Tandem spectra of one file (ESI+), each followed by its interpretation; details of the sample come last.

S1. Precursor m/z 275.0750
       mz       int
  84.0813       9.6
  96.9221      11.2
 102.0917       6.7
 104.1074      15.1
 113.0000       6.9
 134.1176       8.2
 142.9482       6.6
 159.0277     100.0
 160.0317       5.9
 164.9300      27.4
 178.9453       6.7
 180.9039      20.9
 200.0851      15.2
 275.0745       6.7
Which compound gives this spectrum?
Main product ions: 159.0277 C5H4N4NaO+, 84.0813 C5H10N+. [M+Na]+ of C10H12N4O4; probably Deoxyinosine, O=c1[nH]cnc2c1ncn2C1CC(O)C(CO)O1 or a near isomer. Retention time: 21 s.
Chance of each structure for C10H12N4O4 [M+Na]+: 46% Deoxyinosine, O=c1[nH]cnc2c1ncn2C1CC(O)C(CO)O1; 54% something else

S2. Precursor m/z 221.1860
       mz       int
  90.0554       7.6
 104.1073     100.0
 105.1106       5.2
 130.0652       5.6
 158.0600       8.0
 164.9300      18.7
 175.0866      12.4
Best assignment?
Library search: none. Candidate ion formulas, none certain: C10H25N2O3+ 0.10. Small ions: 104.1073 C5H14NO+, 90.0554 C3H8NO2+. Retention time: 21 s.

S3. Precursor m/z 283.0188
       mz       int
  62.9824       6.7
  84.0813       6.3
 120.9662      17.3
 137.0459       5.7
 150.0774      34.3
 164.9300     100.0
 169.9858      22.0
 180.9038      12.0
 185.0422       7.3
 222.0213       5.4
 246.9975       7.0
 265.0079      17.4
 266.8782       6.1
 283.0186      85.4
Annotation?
Tentative composition C6H13NaO9P+. Much of the strong signal is not assigned to this ion. Retention time: 19 s.

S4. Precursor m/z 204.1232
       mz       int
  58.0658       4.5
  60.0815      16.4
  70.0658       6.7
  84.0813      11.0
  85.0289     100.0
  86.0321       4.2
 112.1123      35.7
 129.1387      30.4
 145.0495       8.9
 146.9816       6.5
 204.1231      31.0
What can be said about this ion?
Fragment formulas: 145.0495 C6H9O4+, 112.1123 C7H14N+, 85.0289 C4H5O2+, 84.0813 C5H10N+, 70.0658 C4H8N+, 60.0815 C3H10N+. [M]+ of C9H18NO4; a weak lead is Acetylcarnitine, CC(=O)OC(CC(=O)O)C[N+](C)(C)C or something close to it. Retention time: 19 s.
Chance of each structure for C9H18NO4 [M+H]+: 30% Acetylcarnitine, CC(=O)OC(CC(=O)O)C[N+](C)(C)C; 70% something else

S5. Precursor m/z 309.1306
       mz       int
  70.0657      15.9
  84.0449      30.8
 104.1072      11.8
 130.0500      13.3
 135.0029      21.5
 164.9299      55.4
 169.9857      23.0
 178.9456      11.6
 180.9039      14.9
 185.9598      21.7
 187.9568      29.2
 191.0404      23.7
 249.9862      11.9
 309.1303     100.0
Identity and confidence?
Tentative composition C11H21N2O8+. This scan alone may not settle the call. Retention time: 18 s.

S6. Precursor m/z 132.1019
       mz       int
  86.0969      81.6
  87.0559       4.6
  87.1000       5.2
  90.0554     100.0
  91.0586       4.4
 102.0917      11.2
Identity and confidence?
Fragment formulas: 90.0554 C3H8NO2+, 86.0969 C5H12N+. [M+H]+ of C6H13NO2; a weak lead is Leucine, CC(C)CC(N)C(=O)O or something close to it. Retention time: 19 s.
Chance of each structure for C6H13NO2 [M+H]+: 63% Leucine, CC(C)CC(N)C(=O)O; 5% Isoleucine, CCC(C)C(N)C(=O)O; 32% something else

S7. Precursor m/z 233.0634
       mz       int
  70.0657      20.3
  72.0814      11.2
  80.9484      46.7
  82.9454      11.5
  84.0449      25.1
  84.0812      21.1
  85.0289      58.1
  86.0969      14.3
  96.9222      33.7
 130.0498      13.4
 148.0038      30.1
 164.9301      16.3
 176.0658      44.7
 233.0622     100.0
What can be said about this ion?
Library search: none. Formula: undetermined. Small ions: 130.0498 C5H8NO3+, 84.0449 C4H6NO+, 70.0657 C4H8N+. Retention time: 19 s.

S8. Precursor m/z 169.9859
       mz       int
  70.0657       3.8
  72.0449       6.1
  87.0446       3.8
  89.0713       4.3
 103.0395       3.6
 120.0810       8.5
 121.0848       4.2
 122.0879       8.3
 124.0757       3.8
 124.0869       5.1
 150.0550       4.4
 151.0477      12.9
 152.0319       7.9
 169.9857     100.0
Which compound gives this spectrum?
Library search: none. Formula: undetermined. Retention time: 21 s.

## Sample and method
Organism: Mus musculus
Instrument: Q Exactive
Preparation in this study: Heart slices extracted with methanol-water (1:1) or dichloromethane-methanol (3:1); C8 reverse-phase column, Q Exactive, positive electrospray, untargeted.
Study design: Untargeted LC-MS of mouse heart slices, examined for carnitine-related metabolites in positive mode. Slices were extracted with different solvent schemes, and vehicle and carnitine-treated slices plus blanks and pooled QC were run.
Treatment: vehicle
Extract: methanol-water (1:1)
Latitude and longitude as deposited: 35.19 N, 97.44 W
Method: C8 column, positive mode, Q Exactive
Material: heart slices
Study: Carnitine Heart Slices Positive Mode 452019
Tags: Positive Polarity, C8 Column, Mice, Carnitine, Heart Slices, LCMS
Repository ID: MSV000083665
